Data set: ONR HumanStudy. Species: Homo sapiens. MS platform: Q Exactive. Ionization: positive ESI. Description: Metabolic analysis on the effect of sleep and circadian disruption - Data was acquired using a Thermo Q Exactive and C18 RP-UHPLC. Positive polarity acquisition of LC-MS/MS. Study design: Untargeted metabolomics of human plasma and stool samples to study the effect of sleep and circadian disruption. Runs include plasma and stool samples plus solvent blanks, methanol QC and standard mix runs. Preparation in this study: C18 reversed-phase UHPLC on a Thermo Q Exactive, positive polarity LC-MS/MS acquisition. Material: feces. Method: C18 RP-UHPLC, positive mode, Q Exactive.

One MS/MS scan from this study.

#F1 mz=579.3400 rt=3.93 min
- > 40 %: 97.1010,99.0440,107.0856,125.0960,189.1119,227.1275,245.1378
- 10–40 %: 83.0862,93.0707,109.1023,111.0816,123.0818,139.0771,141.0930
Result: Small ions: 111.0816 C7H11O+, 109.1023 C8H13+, 107.0856 C8H11+, 97.1010 C7H13+, 93.0707 C7H9+, 83.0862 C6H11+.
